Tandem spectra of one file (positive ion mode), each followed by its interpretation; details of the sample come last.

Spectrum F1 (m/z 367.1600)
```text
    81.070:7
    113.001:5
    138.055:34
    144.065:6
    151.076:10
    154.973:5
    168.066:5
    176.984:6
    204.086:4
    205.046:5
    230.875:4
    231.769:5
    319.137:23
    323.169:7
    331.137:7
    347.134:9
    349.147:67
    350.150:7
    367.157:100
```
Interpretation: Small ions: 144.065 C6H10NO3+, 138.055 C7H8NO2+, 81.070 C6H9+. Eluted at 374 s.

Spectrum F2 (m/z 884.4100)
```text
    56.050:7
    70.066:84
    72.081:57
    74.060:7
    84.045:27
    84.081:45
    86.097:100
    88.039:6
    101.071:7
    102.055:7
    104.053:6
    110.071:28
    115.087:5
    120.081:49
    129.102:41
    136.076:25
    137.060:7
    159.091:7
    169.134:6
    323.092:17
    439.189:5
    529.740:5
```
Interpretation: Small ions: 169.134 C9H17N2O+, 159.091 C10H11N2+, 137.060 C8H9O2+, 136.076 C8H10NO+, 120.081 C8H10N+, 115.087 C5H11N2O+, 110.071 C5H8N3+, 102.055 C4H8NO2+, 101.071 C4H9N2O+, 88.039 C3H6NO2+, 86.097 C5H12N+, 84.081 C5H10N+, 84.045 C4H6NO+, 74.060 C3H8NO+, 72.081 C4H10N+, 70.066 C4H8N+, 56.050 C3H6N+. Often a marker: 136.076 (tyrosine immonium), 120.081 (phenylalanine immonium), 110.071 (histidine immonium); isomers are possible. Eluted at 238 s.

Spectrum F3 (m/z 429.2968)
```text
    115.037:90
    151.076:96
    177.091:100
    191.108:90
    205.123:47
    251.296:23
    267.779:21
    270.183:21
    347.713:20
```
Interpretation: Small ions: 151.076 C9H11O2+. Formula candidates: C25H42NaO4+ (score 0.26, explains 78%). Eluted at 405 s.

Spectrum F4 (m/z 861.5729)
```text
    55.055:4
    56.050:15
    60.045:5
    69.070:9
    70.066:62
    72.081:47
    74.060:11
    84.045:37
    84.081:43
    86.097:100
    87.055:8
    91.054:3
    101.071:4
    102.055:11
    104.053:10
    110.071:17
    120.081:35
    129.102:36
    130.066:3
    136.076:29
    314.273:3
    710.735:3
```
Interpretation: Small ions: 136.076 C8H10NO+, 129.102 C6H13N2O+, 120.081 C8H10N+, 110.071 C5H8N3+, 102.055 C4H8NO2+, 87.055 C3H7N2O+, 86.097 C5H12N+, 84.081 C5H10N+, 84.045 C4H6NO+, 74.060 C3H8NO+, 72.081 C4H10N+, 70.066 C4H8N+, 69.070 C5H9+, 56.050 C3H6N+. Often a marker: 136.076 (tyrosine immonium), 120.081 (phenylalanine immonium), 110.071 (histidine immonium); isomers are possible. Eluted at 322 s.

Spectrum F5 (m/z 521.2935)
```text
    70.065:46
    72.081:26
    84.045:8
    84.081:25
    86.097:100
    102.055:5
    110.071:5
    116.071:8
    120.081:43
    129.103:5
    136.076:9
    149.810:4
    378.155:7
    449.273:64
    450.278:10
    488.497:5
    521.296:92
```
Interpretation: Small ions: 136.076 C8H10NO+, 129.103 C6H13N2O+, 120.081 C8H10N+, 116.071 C5H10NO2+, 110.071 C5H8N3+, 86.097 C5H12N+, 84.081 C5H10N+, 84.045 C4H6NO+, 72.081 C4H10N+, 70.065 C4H8N+. Often a marker: 120.081 (phenylalanine immonium), 86.097 (leucine or isoleucine immonium), 84.081 (lysine or pipecolate immonium); isomers are possible. Formula candidates: C21H41N6O9+ (score 0.09, explains 85%). Eluted at 232 s.

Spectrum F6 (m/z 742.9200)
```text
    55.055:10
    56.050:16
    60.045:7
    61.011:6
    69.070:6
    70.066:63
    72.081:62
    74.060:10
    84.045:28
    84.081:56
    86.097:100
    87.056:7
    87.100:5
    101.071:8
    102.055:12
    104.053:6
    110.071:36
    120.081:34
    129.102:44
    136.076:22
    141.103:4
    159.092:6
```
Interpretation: Small ions: 159.092 C10H11N2+, 136.076 C8H10NO+, 129.102 C6H13N2O+, 120.081 C8H10N+, 110.071 C5H8N3+, 102.055 C4H8NO2+, 101.071 C4H9N2O+, 87.056 C3H7N2O+, 86.097 C5H12N+, 84.081 C5H10N+, 84.045 C4H6NO+, 74.060 C3H8NO+, 72.081 C4H10N+, 70.066 C4H8N+, 69.070 C5H9+, 60.045 C2H6NO+, 56.050 C3H6N+, 55.055 C4H7+. Often a marker: 136.076 (tyrosine immonium), 120.081 (phenylalanine immonium), 110.071 (histidine immonium); isomers are possible. Eluted at 271 s.

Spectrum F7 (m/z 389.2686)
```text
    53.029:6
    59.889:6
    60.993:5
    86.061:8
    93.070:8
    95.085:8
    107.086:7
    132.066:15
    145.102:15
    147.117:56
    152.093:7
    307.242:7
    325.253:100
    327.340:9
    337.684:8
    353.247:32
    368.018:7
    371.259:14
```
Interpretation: The ion is C24H37O4+. Class: Steroids and steroid derivatives. This scan alone may not settle the call. (p = 0.98). Eluted at 330 s.
Peak assignments: 93.070 C7H9+; 95.085 C7H11+; 107.086 C8H11+; 145.102 C11H13+; 147.117 C11H15+; 307.242 C23H31+ (loss of CH6O4); 325.253 C23H33O+ (loss of CH2O2 + H2O); 353.247 C24H33O2+ (loss of 2 H2O); 371.259 C24H35O3+ (loss of H2O)

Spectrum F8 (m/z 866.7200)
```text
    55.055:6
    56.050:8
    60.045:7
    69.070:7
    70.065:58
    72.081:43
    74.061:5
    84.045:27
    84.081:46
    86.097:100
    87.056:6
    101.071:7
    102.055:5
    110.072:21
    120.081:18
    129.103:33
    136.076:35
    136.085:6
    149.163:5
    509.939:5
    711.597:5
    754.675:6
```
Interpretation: Best ion formula, uncertain: C46H92N9O6+. This ion alone may not settle the call. (p = 0.55). Eluted at 351 s.
Peak assignments: 55.055 C4H7+; 56.050 C3H6N+; 60.045 C2H6NO+; 69.070 C5H9+; 70.065 C4H8N+; 72.081 C4H10N+; 74.061 C3H8NO+; 84.045 C4H6NO+; 84.081 C5H10N+; 86.097 C5H12N+; 87.056 C3H7N2O+; 101.071 C4H9N2O+; 102.055 C4H8NO2+; 110.072 C5H8N3+; 120.081 C8H10N+; 129.103 C6H13N2O+; 136.076 C8H10NO+; 711.597 C40H79N4O6+ (loss of C6H13N5)

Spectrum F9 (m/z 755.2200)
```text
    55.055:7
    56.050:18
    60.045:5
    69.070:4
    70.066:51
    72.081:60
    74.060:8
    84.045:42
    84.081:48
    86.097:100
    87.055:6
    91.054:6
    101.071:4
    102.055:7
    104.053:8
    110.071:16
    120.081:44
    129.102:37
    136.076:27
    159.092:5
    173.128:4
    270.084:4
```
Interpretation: Small ions: 129.102 C6H13N2O+, 120.081 C8H10N+, 110.071 C5H8N3+, 102.055 C4H8NO2+, 91.054 C7H7+, 87.055 C3H7N2O+, 86.097 C5H12N+, 84.081 C5H10N+, 84.045 C4H6NO+, 74.060 C3H8NO+, 72.081 C4H10N+, 70.066 C4H8N+, 60.045 C2H6NO+, 56.050 C3H6N+, 55.055 C4H7+. Often a marker: 120.081 (phenylalanine immonium), 110.071 (histidine immonium), 86.097 (leucine or isoleucine immonium); isomers are possible. Eluted at 321 s.

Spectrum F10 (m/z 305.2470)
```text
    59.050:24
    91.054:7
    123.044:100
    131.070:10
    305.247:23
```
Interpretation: Likely formula C20H32O2 ([M+H]+, ion C20H33O2+). (p = 0.71). Eluted at 378 s.
Chance of each structure for C20H32O2 [M+H]+: tridecyl benzoate, CCCCCCCCCCCCCOC(=O)c1ccccc1: 33%; 4-[(Z)-tetradec-8-enyl]benzene-1,2-diol, CCCCCC=CCCCCCCCc1ccc(O)c(O)c1: 10%; 11-methyldodecyl benzoate, CC(C)CCCCCCCCCCOC(=O)c1ccccc1: 8%; something else: 49%
Peak assignments: 59.050 C3H7O+; 91.054 C7H7+; 123.044 C7H7O2+ (loss of C13H26); 305.247 C20H33O2+ precursor

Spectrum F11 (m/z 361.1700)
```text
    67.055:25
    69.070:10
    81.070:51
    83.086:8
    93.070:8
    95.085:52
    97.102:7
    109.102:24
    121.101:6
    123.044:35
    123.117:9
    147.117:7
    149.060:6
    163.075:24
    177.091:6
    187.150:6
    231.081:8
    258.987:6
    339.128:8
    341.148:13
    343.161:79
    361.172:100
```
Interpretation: Formula candidates: C13H29O11+ (score 0.75, explains 82%). If right, neutral C13H28O11, [M+H]+. Under C13H29O11+: main product ions: 343.161 C13H27O10+, 177.091 C11H13O2+, 163.075 C10H11O2+, 149.060 C9H9O2+, 147.117 C11H15+, 123.117 C9H15+, 123.044 C7H7O2+, 121.101 C9H13+, 109.102 C8H13+, 97.102 C7H13+, 95.085 C7H11+, 93.070 C7H9+, 83.086 C6H11+, 81.070 C6H9+, 69.070 C5H9+, 67.055 C5H7+. Eluted at 387 s.

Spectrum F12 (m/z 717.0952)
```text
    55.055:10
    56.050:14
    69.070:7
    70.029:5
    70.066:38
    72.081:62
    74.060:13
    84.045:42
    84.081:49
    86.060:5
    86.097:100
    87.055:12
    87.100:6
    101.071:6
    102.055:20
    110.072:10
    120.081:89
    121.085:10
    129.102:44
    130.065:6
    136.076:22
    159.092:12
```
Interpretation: Small ions: 159.092 C10H11N2+, 136.076 C8H10NO+, 130.065 C9H8N+, 129.102 C6H13N2O+, 120.081 C8H10N+, 102.055 C4H8NO2+, 101.071 C4H9N2O+, 87.055 C3H7N2O+, 86.097 C5H12N+, 86.060 C4H8NO+, 84.081 C5H10N+, 84.045 C4H6NO+, 74.060 C3H8NO+, 72.081 C4H10N+, 70.066 C4H8N+, 70.029 C3H4NO+, 69.070 C5H9+, 56.050 C3H6N+, 55.055 C4H7+. Often a marker: 136.076 (tyrosine immonium), 120.081 (phenylalanine immonium), 86.097 (leucine or isoleucine immonium); isomers are possible. Eluted at 249 s.

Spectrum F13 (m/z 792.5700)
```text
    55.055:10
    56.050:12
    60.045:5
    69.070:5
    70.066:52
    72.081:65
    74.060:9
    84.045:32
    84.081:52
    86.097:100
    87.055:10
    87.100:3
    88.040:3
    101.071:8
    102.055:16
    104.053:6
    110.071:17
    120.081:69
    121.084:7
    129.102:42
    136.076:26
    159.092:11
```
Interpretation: Small ions: 159.092 C10H11N2+, 136.076 C8H10NO+, 129.102 C6H13N2O+, 120.081 C8H10N+, 110.071 C5H8N3+, 102.055 C4H8NO2+, 101.071 C4H9N2O+, 87.055 C3H7N2O+, 86.097 C5H12N+, 84.081 C5H10N+, 84.045 C4H6NO+, 74.060 C3H8NO+, 72.081 C4H10N+, 70.066 C4H8N+, 60.045 C2H6NO+, 56.050 C3H6N+, 55.055 C4H7+. Often a marker: 136.076 (tyrosine immonium), 120.081 (phenylalanine immonium), 110.071 (histidine immonium); isomers are possible. Eluted at 258 s.

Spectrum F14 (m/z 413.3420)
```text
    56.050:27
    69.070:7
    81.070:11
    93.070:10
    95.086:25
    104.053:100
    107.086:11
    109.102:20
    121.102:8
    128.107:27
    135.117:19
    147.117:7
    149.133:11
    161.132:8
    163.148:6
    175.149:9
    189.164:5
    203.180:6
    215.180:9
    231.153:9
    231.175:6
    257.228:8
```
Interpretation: Small ions: 163.148 C12H19+, 161.132 C12H17+, 149.133 C11H17+, 147.117 C11H15+, 135.117 C10H15+, 128.107 C7H14NO+, 121.102 C9H13+, 109.102 C8H13+, 107.086 C8H11+, 95.086 C7H11+, 93.070 C7H9+, 81.070 C6H9+, 69.070 C5H9+, 56.050 C3H6N+. Eluted at 411 s.

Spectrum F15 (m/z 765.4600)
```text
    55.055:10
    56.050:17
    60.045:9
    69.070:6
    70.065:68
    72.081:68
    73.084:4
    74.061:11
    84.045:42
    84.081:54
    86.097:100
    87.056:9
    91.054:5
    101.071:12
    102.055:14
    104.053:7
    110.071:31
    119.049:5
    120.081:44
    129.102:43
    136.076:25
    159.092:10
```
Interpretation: Small ions: 159.092 C10H11N2+, 136.076 C8H10NO+, 129.102 C6H13N2O+, 120.081 C8H10N+, 110.071 C5H8N3+, 102.055 C4H8NO2+, 101.071 C4H9N2O+, 91.054 C7H7+, 87.056 C3H7N2O+, 86.097 C5H12N+, 84.081 C5H10N+, 84.045 C4H6NO+, 74.061 C3H8NO+, 72.081 C4H10N+, 70.065 C4H8N+, 69.070 C5H9+, 60.045 C2H6NO+, 56.050 C3H6N+, 55.055 C4H7+. Often a marker: 136.076 (tyrosine immonium), 120.081 (phenylalanine immonium), 110.071 (histidine immonium); isomers are possible. Eluted at 277 s.

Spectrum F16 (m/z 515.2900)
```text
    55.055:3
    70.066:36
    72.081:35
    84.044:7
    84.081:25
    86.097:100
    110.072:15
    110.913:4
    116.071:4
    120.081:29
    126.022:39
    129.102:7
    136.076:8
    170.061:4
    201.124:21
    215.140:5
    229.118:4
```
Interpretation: Formula candidates: C32H39N2O4+ (score 0.68, explains 91%). If right, neutral C32H38N2O4, [M+H]+. Under C32H39N2O4+: assigned ions: 215.140 C10H19N2O3+, 201.124 C9H17N2O3+, 136.076 C8H10NO+, 129.102 C6H13N2O+, 120.081 C8H10N+, 86.097 C5H12N+, 84.081 C5H10N+, 84.044 C4H6NO+, 72.081 C4H10N+, 70.066 C4H8N+. Eluted at 236 s.

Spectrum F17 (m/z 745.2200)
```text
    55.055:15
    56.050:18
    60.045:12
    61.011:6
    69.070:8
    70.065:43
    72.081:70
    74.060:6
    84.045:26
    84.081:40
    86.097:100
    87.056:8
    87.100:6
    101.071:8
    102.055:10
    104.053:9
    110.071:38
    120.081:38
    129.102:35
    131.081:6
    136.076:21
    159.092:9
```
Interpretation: Small ions: 159.092 C10H11N2+, 136.076 C8H10NO+, 131.081 C5H11N2O2+, 129.102 C6H13N2O+, 120.081 C8H10N+, 110.071 C5H8N3+, 102.055 C4H8NO2+, 101.071 C4H9N2O+, 87.056 C3H7N2O+, 86.097 C5H12N+, 84.081 C5H10N+, 84.045 C4H6NO+, 74.060 C3H8NO+, 72.081 C4H10N+, 70.065 C4H8N+, 69.070 C5H9+, 60.045 C2H6NO+, 56.050 C3H6N+, 55.055 C4H7+. Often a marker: 136.076 (tyrosine immonium), 120.081 (phenylalanine immonium), 110.071 (histidine immonium); isomers are possible. Formula candidates: C33H37N4O16+ (score 0.09, explains 91%). Eluted at 277 s.

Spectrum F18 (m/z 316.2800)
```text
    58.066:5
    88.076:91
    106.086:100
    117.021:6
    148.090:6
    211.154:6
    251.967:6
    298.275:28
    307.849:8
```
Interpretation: Small ions: 106.086 C4H12NO2+, 88.076 C4H10NO+, 58.066 C3H8N+. Eluted at 378 s.

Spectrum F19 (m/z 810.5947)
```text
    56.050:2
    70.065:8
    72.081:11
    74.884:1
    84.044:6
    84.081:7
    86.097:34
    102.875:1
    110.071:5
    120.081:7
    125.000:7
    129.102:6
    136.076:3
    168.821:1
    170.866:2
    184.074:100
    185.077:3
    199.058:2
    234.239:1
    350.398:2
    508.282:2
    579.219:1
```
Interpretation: Small ions: 129.102 C6H13N2O+, 120.081 C8H10N+, 110.071 C5H8N3+, 86.097 C5H12N+, 84.081 C5H10N+, 84.044 C4H6NO+, 72.081 C4H10N+, 70.065 C4H8N+. Eluted at 381 s.

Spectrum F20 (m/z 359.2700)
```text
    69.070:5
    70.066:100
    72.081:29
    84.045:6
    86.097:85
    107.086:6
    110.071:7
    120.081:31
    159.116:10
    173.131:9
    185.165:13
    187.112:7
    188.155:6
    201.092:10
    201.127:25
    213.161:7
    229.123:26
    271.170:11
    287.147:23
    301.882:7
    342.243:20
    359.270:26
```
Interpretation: Best ion formula, uncertain: C22H35N2O2+. (p = 0.76). Eluted at 221 s.
Peak assignments: 69.070 C5H9+; 70.066 C4H8N+; 72.081 C4H10N+; 84.045 C4H6NO+; 86.097 C5H12N+; 107.086 C8H11+; 120.081 C8H10N+; 159.116 C12H15+; 185.165 C10H21N2O+ (loss of C12H14O); 187.112 C13H15O+ (loss of C9H20N2O); 201.092 C13H13O2+ (loss of C9H22N2); 201.127 C14H17O+ (loss of C8H18N2O); 229.123 C15H17O2+ (loss of C7H18N2); 271.170 C18H23O2+ (loss of C4H12N2); 342.243 C22H32NO2+ (loss of NH3); 359.270 C22H35N2O2+ precursor

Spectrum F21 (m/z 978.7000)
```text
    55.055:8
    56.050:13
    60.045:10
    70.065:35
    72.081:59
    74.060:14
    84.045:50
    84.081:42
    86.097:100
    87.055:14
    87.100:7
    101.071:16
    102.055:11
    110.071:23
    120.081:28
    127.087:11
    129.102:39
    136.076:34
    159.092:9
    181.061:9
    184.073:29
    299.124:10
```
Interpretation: Small ions: 159.092 C10H11N2+, 136.076 C8H10NO+, 129.102 C6H13N2O+, 127.087 C6H11N2O+, 120.081 C8H10N+, 110.071 C5H8N3+, 102.055 C4H8NO2+, 101.071 C4H9N2O+, 87.055 C3H7N2O+, 86.097 C5H12N+, 84.081 C5H10N+, 84.045 C4H6NO+, 74.060 C3H8NO+, 72.081 C4H10N+, 70.065 C4H8N+, 60.045 C2H6NO+, 56.050 C3H6N+, 55.055 C4H7+. Often a marker: 136.076 (tyrosine immonium), 120.081 (phenylalanine immonium), 110.071 (histidine immonium); isomers are possible. Eluted at 280 s.

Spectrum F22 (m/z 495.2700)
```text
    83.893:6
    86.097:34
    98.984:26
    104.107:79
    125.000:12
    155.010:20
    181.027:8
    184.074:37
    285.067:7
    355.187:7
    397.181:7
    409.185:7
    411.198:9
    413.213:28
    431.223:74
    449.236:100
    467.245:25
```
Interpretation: Small ions: 104.107 C5H14NO+, 86.097 C5H12N+. Often a marker: 104.107 (choline); isomers are possible. Eluted at 404 s.

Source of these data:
Organism or sample type: Mus musculus
Instrument: Q Exactive
Preparation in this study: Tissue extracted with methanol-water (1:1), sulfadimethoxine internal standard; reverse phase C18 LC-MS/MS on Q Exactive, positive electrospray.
Run details: extract: methanol-water (1:1); material: caecum; method: reverse phase C18, positive ESI, Q Exactive
Dataset: ABX 3D Mouse Plates 1-16
Keywords: 3DMouse
Accession: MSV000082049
